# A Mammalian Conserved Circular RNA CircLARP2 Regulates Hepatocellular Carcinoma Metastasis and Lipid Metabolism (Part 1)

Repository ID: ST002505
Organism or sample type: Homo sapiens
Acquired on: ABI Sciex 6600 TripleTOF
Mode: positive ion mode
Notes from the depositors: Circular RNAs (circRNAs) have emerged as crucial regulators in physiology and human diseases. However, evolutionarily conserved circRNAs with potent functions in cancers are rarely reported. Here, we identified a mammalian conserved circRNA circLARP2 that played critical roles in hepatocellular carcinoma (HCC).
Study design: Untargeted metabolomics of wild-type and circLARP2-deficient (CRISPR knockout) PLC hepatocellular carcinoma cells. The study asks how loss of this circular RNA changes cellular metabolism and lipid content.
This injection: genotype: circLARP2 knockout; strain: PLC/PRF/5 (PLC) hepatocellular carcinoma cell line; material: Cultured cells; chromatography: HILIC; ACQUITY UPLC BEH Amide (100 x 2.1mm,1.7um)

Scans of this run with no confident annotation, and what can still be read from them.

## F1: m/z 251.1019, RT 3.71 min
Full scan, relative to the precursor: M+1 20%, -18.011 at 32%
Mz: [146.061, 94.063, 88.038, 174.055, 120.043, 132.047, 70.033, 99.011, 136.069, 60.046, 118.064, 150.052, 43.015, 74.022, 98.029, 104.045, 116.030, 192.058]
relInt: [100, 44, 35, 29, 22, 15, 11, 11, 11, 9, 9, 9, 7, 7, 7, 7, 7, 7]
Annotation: The ion is C12H15N2O4+. This scan alone may not settle the call.

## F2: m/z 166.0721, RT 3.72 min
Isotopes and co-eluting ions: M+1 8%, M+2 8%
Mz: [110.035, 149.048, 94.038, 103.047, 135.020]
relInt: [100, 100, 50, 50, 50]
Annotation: Likely formula C6H7N5O ([M+H]+, ion C6H8N5O+). Confidence 0.74.
Ranked candidates for C6H7N5O [M+H]+: 30% 1-Methylguanine, Cn1c(N)nc2nc[nH]c2c1=O | 7% O6-MeG, COc1nc(N)nc2nc[nH]c12 | 4% 9-Methylguanine, Cn1cnc2c(O)nc(N)nc21 | 59% something else

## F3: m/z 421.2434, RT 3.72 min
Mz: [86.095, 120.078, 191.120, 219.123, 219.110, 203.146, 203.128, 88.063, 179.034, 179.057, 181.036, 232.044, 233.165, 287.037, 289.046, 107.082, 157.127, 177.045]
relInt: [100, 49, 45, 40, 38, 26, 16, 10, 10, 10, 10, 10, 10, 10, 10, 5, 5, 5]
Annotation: Tentative composition C21H33N4O5+. This scan alone may not settle the call. Some main peaks are unassigned, so the spectrum may be mixed. The spectrum may be mixed.

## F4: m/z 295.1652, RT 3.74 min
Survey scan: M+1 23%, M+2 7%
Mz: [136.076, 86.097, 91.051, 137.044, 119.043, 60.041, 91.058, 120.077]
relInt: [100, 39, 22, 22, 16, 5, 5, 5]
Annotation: [M+H]+ of C15H22N2O4; probably H-Tyr-Leu-OH, CC(C)CC(NC(=O)C(N)Cc1ccc(O)cc1)C(=O)O or a near isomer. Class: Carboxylic acids and derivatives. This scan alone may not settle the call. Confidence 0.89.
Ranked candidates for C15H22N2O4 [M+H]+: 36% H-Tyr-Leu-OH, CC(C)CC(NC(=O)C(N)Cc1ccc(O)cc1)C(=O)O | 8% H-Tyr-Ile-OH, CCC(C)C(NC(=O)C(N)Cc1ccc(O)cc1)C(=O)O | 56% something else

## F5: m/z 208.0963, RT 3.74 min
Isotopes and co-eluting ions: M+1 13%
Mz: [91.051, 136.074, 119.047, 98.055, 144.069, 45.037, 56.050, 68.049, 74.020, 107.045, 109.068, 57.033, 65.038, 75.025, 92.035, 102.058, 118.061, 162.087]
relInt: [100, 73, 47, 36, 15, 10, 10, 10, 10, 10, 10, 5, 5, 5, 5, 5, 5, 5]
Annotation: The ion is C11H14NO3+. Some main peaks are unassigned, so the spectrum may be mixed.

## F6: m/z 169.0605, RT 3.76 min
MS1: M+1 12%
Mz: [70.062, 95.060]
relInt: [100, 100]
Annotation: Neutral losses: C2H2O3 to 95.060. Likely formula C7H8N2O3 ([M+H]+, ion C7H9N2O3+). This scan alone may not settle the call. Confidence 0.88.

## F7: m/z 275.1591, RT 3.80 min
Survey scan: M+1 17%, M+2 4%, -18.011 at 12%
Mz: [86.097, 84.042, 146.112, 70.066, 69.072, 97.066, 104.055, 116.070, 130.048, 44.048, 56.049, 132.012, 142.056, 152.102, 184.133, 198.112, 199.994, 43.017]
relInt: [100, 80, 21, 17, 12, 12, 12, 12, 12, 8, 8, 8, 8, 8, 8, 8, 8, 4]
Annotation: Assigned ions: 97.066 C6H9O+, 86.097 C5H12N+, 70.066 C4H8N+. Likely formula C12H22N2O5 ([M+H]+, ion C12H23N2O5+). Class: Carboxylic acids and derivatives. Confidence 0.85.

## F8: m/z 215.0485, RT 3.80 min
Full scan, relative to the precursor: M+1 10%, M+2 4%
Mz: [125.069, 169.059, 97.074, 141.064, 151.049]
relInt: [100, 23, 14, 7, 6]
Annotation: Assigned ions: 169.059 C7H9N2O3+, 151.049 C7H7N2O2+, 141.064 C6H9N2O2+. Tentative composition C8H11N2O3S+. Some main peaks are unassigned, so the spectrum may be mixed.

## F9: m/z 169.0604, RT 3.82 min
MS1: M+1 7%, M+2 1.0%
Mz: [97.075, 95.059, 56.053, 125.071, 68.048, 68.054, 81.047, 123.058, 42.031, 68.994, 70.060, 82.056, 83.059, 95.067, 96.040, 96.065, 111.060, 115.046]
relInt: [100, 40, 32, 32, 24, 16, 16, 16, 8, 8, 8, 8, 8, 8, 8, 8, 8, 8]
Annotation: Neutral losses: CO2 to 125.071. Tentative composition C7H9N2O3+. May be an in-source fragment. Confidence 0.79.

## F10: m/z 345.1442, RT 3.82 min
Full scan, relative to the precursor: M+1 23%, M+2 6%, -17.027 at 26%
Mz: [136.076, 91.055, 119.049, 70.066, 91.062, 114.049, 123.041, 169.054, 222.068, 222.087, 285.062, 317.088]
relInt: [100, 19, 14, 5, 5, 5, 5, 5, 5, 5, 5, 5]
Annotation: Fragment formulas: 136.076 C8H10NO+, 119.049 C8H7O+, 91.055 C7H7+, 70.066 C4H8N+. [M+H]+ of C18H20N2O5; probably Tyr-Tyr, NC(Cc1ccc(O)cc1)C(=O)NC(Cc1ccc(O)cc1)C(=O)O or a near isomer. Class: Carboxylic acids and derivatives. Confidence 0.82.
Ranked candidates for C18H20N2O5 [M+H]+: 82% Tyr-Tyr, NC(Cc1ccc(O)cc1)C(=O)NC(Cc1ccc(O)cc1)C(=O)O | 18% something else

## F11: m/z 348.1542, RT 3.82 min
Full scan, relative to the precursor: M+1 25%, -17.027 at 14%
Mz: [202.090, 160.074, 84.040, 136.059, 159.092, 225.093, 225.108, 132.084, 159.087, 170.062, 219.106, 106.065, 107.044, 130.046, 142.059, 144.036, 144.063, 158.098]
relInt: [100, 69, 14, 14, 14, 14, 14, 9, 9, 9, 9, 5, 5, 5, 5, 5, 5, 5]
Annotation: Likely formula C17H21N3O5 ([M+H]+, ion C17H22N3O5+). Some main peaks are unassigned, so the spectrum may be mixed.

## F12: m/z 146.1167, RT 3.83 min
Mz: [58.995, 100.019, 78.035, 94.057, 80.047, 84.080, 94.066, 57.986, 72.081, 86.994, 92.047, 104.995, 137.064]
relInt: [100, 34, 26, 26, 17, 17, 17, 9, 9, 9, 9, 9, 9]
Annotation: The ion is C7H16NO2+. This scan alone may not settle the call. Some main peaks are unassigned, so the spectrum may be mixed. The spectrum may be mixed.

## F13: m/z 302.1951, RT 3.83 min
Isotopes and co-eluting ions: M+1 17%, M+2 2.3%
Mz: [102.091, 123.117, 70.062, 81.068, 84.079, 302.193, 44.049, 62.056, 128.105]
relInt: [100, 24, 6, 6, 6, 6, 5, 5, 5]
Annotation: Likely formula C15H27NO5 ([M+H]+, ion C15H28NO5+). This scan alone may not settle the call. Confidence 0.81.
Ranked candidates for C15H27NO5 [M+H]+: 21% CC1(C)CC(O)CC(C)(C)N1CCOC(=O)CCC(=O)O | 15% CC1(C)CC(OC(=O)CCC(=O)O)CC(C)(C)N1CCO | 64% something else

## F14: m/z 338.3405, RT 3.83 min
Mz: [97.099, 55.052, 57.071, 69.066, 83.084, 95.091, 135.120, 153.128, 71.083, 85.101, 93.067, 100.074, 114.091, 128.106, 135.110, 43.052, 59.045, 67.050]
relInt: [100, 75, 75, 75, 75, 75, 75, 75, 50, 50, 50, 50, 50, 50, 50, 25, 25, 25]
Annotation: The ion is C22H44NO+. Some main peaks are unassigned, so the spectrum may be mixed.

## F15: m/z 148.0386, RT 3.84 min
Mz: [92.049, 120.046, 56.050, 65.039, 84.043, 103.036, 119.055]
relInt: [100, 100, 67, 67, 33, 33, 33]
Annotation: Fragments: 92.049 C6H6N+, 65.039 C5H5+. Likely formula C8H5NO2 ([M+H]+, ion C8H6NO2+). The spectrum may be mixed.
